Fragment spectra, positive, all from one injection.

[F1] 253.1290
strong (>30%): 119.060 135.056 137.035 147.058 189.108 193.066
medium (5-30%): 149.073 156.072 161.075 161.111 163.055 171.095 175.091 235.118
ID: Losses from the precursor: H2O to 235.118. Fragments with one fitting formula: 119.060 C7H7N2+. No confident formula. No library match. Retention time: 3.9 min.

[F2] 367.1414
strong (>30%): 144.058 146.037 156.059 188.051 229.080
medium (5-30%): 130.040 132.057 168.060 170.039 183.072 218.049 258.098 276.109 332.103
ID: Losses from the precursor: H2O + NH3 to 332.103. No confident formula. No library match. Retention time: 0.9 min.

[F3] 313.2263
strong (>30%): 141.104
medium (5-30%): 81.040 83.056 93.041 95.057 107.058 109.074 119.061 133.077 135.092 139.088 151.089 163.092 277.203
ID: Losses from the precursor: 2 H2O to 277.203. Fragments with one fitting formula: 135.092 C8H11N2+. No confident formula. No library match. Retention time: 4.1 min.

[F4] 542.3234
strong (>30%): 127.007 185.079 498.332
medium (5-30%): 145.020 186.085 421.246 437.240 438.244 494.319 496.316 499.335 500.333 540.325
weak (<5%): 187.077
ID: Losses from the precursor: CO2 to 498.332, CH2O2 to 496.316. No confident formula. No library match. Retention time: 3.4 min.

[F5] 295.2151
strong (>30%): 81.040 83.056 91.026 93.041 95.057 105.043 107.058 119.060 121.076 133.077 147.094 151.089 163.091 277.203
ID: Fragments with one fitting formula: 121.076 C7H9N2+, 119.060 C7H7N2+. No confident formula. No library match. Retention time: 4.2 min.

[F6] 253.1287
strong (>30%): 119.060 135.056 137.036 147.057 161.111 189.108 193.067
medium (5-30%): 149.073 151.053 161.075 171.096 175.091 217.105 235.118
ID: Losses from the precursor: H2O to 235.118. Fragments with one fitting formula: 119.060 C7H7N2+. No confident formula. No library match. Retention time: 3.9 min.

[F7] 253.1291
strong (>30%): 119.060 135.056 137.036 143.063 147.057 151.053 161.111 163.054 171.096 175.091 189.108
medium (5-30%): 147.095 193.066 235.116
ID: Fragments with one fitting formula: 119.060 C7H7N2+. No confident formula. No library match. Retention time: 3.8 min.

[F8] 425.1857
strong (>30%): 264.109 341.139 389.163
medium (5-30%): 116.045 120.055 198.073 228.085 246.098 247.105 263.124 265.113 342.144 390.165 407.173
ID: Losses from the precursor: H2O to 407.173, 2 H2O to 389.163. Fragments with one fitting formula: 120.055 C6H6N3+. No confident formula. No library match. Retention time: 2.5 min.

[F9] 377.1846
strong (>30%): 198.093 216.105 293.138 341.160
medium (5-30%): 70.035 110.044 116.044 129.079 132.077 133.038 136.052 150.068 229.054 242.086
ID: No confident formula. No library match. Retention time: 0.9 min.

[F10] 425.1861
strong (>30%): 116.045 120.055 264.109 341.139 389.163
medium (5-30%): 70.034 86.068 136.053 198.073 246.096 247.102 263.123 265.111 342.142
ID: Losses from the precursor: 2 H2O to 389.163. Fragments with one fitting formula: 120.055 C6H6N3+. No confident formula. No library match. Retention time: 2.4 min.

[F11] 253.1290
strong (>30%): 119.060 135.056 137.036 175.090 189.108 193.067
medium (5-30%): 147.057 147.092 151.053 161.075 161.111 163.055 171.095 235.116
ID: Fragments with one fitting formula: 119.060 C7H7N2+. No confident formula. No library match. Retention time: 4.0 min.

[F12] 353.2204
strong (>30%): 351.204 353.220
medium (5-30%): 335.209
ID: Best ion formula, uncertain: C20H30N2NaO2+. A better scan would help confirm this. Retention time: 4.1 min.

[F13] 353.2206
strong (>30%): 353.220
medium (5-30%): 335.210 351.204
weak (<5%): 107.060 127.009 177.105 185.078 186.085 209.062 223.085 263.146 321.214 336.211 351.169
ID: Best ion formula, uncertain: C20H30N2NaO2+. A better scan would help confirm this. Retention time: 4.1 min.

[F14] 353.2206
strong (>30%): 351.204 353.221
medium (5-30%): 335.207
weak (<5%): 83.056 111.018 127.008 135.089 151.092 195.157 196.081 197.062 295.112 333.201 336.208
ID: Best ion formula, uncertain: C20H30N2NaO2+. A better scan would help confirm this. Retention time: 4.1 min.

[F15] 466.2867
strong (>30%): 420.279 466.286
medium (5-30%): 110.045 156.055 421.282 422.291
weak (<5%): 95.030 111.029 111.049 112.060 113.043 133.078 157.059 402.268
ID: Losses from the precursor: CH2O2 to 420.279. Fragments with one fitting formula: 156.055 C9H6N3+. No confident formula. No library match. Retention time: 3.5 min.

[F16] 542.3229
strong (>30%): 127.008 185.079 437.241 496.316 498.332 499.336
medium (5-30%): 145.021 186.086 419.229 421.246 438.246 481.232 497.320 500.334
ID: Losses from the precursor: CO2 to 498.332, CH2O2 to 496.316. No confident formula. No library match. Retention time: 3.4 min.

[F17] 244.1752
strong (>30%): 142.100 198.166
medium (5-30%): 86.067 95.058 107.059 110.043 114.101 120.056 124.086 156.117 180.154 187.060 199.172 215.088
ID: Fragments with one fitting formula: 124.086 C6H10N3+. No confident formula. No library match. Retention time: 3.2 min.

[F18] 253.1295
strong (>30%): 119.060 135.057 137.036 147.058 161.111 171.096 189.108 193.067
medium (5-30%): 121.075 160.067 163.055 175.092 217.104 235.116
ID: Fragments with one fitting formula: 119.060 C7H7N2+. No confident formula. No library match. Retention time: 3.7 min.

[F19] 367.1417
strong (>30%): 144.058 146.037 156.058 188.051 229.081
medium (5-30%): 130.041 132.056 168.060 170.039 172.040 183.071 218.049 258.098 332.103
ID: Losses from the precursor: H2O + NH3 to 332.103. No confident formula. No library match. Retention time: 0.9 min.

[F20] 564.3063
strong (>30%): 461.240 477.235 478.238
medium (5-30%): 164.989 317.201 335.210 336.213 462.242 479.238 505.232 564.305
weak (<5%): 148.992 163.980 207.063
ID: Tentative formulas, best first: C28H48NNaO7P+ (89% of fragment height). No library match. Retention time: 3.3 min.

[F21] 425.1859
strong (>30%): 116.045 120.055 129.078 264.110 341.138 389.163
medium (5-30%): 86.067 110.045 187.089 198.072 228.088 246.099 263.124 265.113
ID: Losses from the precursor: 2 H2O to 389.163. Fragments with one fitting formula: 120.055 C6H6N3+. No confident formula. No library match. Retention time: 2.5 min.

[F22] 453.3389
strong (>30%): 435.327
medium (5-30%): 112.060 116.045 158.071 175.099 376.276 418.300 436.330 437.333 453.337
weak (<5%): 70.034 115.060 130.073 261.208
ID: Losses from the precursor: H2O to 435.327. Fragments with one fitting formula: 158.071 C9H8N3+. No confident formula. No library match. Retention time: 4.1 min.

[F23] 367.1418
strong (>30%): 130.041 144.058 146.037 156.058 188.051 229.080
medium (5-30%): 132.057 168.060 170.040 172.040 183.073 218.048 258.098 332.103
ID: Losses from the precursor: H2O + NH3 to 332.103. No confident formula. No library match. Retention time: 0.9 min.

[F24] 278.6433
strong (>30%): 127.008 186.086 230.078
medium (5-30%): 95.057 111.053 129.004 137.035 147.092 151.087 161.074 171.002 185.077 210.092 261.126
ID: No confident formula. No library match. Retention time: 3.2 min.

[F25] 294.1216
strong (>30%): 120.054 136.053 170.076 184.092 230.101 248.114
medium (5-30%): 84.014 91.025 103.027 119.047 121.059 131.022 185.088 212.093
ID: No confident formula. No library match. Retention time: 1.4 min.

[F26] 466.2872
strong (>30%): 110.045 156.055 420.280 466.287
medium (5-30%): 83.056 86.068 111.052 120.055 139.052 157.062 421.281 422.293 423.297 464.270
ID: Losses from the precursor: CH2O2 to 420.280. Fragments with one fitting formula: 156.055 C9H6N3+. No confident formula. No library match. Retention time: 3.3 min.

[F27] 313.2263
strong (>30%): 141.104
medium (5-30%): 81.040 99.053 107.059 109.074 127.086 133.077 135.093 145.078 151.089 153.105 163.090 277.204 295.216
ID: Losses from the precursor: H2O to 295.216, 2 H2O to 277.204. No confident formula. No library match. Retention time: 4.1 min.

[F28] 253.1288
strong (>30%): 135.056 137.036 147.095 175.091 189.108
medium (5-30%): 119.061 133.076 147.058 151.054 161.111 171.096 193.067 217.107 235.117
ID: Losses from the precursor: H2O to 235.117, 2 H2O to 217.107. Fragments with one fitting formula: 133.076 C8H9N2+, 119.061 C7H7N2+. No confident formula. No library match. Retention time: 3.9 min.

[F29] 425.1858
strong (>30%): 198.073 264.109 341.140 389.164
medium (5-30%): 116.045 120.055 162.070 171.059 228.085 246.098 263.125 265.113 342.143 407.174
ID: Losses from the precursor: 2 H2O to 389.164. Fragments with one fitting formula: 120.055 C6H6N3+. No confident formula. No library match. Retention time: 2.5 min.

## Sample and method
Source given for the study: Several mushrooms species
Instrument: impact HD
Study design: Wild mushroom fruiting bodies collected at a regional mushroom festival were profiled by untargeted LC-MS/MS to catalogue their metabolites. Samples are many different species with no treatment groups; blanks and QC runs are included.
Material: mushroom fruiting body tissue
Extract: methanol
Setting: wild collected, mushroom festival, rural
Data set: Mount Pisgah Mushrooms 2019 Samples
Tags: Mushrooms, Mount Pisgah
